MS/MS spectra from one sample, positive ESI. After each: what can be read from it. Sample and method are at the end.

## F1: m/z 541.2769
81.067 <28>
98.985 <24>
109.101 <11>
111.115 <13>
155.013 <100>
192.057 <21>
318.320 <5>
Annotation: Best ion formula, uncertain: C24H46O11P+. This ion alone may not settle the call. tR 1491 s.

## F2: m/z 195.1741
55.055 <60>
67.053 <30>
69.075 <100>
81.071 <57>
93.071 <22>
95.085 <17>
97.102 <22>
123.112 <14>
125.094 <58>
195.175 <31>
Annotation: Best ion formula, uncertain: C13H23O+. tR 1531 s.
Ranked candidates for C13H22O [M+H]+: 1,5-dimethyl-7-oxaspiro[5.6]dodec-9-ene, CC1CCCC(C)C12CCC=CCO2 0.11 | 5-hexylbicyclo[3.2.0]heptan-6-one, CCCCCCC12CCCC1CC2=O 0.05 | other 0.84

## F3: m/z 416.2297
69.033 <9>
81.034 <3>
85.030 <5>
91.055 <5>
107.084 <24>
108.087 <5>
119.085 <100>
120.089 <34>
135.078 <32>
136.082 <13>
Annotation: Not annotated. tR 1527 s.

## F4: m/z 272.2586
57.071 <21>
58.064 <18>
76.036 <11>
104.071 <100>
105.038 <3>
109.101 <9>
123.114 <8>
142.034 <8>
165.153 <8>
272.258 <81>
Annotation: [M+H]+ of C16H33NO2; a weak lead is 2-(Dodecyldimethylammonio)acetate, CCCCCCCCCCCC[N+](C)(C)CC(=O)[O-] or something close to it. tR 1521 s.
Ranked candidates for C16H33NO2 [M+H]+: 2-(Dodecyldimethylammonio)acetate, CCCCCCCCCCCC[N+](C)(C)CC(=O)[O-] 0.55 | other 0.45

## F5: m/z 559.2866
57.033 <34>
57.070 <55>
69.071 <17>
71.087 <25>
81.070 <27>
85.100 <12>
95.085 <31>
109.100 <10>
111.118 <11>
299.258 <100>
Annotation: A weak lead: LPI 15:0, C24H47O12P, [M+H]+. tR 1489 s.

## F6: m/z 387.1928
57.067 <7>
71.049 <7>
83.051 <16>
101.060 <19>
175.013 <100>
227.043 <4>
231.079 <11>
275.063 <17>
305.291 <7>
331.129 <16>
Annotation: Best ion formula, uncertain: C21H27N2O5+. tR 1518 s.

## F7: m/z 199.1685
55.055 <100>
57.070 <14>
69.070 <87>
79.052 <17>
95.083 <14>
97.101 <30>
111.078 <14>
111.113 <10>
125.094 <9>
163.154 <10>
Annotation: Composition C12H23O2+; not identified further. A better scan would help confirm this. tR 1488 s.

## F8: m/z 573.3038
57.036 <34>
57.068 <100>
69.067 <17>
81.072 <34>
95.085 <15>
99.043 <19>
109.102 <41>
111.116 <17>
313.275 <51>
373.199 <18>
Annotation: A weak lead: LPI 16:0, C25H49O12P, [M+H]+. tR 1520 s.

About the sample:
Organism: Streptomyces sp.
Acquired on: 6530A Q-TOF LC/MS
Preparation in this study: Bacterial extracts at 300 ng/uL, 2 uL injection, reverse phase C18 LC, positive electrospray ionization on an Agilent 6530A Q-TOF.
Study design: Extracts of environmental Streptomyces and Nocardia actinobacterial isolates from Mexico were profiled by LC-MS/MS for natural products discovery. The design is a survey of isolates without treatment groups.
Dataset: Mexican Actinobacterial Isolates
